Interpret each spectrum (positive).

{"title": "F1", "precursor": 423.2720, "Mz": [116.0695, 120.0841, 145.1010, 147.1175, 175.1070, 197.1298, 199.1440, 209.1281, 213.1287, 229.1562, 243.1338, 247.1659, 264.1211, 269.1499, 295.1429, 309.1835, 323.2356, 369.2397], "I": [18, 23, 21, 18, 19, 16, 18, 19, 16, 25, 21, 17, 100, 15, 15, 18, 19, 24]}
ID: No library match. No confident formula. Losses from the precursor: 3 H2O to 369.2397. Low-mass fragments fit 147.1175 C11H15+, 145.1010 C11H13+, 116.0695 C5H10NO2+. tR 249 s.

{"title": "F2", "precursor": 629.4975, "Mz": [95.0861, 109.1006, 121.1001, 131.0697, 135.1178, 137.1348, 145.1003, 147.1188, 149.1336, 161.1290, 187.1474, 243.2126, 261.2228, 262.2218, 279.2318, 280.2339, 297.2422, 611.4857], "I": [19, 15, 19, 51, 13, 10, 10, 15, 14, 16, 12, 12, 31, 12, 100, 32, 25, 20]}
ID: Best ion formula, uncertain: C36H69O8+. tR 339 s.
Peak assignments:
  95.0861 C7H11+
  109.1006 C8H13+
  121.1001 C9H13+
  131.0697 C6H11O3+
  145.1003 C11H13+
  187.1474 C14H19+
  279.2318 C18H31O2+
  297.2422 C18H33O3+
  611.4857 C36H67O7+ loss of H2O

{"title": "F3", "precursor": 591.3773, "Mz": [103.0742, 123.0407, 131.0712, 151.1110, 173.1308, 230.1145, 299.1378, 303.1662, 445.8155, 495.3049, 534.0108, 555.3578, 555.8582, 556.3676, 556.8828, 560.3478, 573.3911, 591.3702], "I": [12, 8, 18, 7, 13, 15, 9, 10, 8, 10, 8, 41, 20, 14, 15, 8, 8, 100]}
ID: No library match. No confident formula. Losses from the precursor: 2 H2O to 555.3578. tR 429 s.

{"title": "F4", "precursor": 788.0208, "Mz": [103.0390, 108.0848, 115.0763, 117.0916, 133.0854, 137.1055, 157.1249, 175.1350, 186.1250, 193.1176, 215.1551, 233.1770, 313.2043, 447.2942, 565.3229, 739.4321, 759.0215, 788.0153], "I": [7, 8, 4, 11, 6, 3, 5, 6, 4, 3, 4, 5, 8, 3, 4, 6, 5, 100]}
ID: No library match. No confident formula. Low-mass fragments fit 117.0916 C6H13O2+, 115.0763 C6H11O2+, 103.0390 C4H7O3+. tR 506 s.

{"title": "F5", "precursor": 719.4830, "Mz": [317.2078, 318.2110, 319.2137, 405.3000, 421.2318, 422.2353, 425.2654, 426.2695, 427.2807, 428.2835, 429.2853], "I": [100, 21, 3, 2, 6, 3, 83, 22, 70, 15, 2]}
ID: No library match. Tentative formulas, best first: C40H67N2O9+ (93% of fragment height). tR 408 s.

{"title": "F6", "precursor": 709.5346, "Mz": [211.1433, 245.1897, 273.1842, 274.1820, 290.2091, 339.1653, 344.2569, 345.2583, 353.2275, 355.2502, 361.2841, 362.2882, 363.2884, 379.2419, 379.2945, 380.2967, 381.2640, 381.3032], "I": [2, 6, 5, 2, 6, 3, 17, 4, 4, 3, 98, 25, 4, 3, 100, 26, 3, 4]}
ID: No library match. Tentative formulas, best first: C40H73N2O8+ (95% of fragment height). tR 295 s.

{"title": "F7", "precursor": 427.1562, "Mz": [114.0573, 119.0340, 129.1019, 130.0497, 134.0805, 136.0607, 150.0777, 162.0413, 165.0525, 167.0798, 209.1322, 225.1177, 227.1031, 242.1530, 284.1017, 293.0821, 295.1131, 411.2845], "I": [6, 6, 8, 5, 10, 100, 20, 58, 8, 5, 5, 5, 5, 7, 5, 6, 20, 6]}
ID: Likely formula C16H22N6O8 ([M+H]+, ion C16H23N6O8+). tR 161 s.
Candidates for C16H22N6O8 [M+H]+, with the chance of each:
  CCC(O)C(NC(=O)Nc1ncnc2c1ncn2C1OC(CO)C(O)C1O)C(=O)O 0.30
  COC(C)C(NC(=O)Nc1ncnc2c1ncn2C1OCC(O)C(O)C1O)C(=O)O 0.07
  COC(=O)C(NC(=O)Nc1ncnc2c1ncn2C1OC(CO)C(O)C1O)C(C)O (in silico) 0.06
  something else 0.57
Peak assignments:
  129.1019 C6H13N2O+
  130.0497 C5H8NO3+
  134.0805 C5H12NO3+
  150.0777 C6H8N5+
  162.0413 C6H4N5O+
  225.1177 C6H17N4O5+
  284.1017 C15H14N3O3+ loss of CH9N3O5
  293.0821 C7H13N6O7+ loss of C9H10O

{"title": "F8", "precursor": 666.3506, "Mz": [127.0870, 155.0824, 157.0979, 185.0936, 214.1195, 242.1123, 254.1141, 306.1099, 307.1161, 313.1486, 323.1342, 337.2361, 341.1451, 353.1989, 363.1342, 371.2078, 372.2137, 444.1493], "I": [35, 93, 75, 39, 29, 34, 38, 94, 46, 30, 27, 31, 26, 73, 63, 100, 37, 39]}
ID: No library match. No confident formula. Low-mass fragments fit 127.0870 C6H11N2O+. tR 350 s.

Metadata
Source: Mus musculus
Acquired on: maXis
Run details: time: day after treatment: d9; treatment: drinking water only (control); method: C18 reverse phase, positive ESI LC-MS/MS; material: feces; treatment stage: Post-treatment
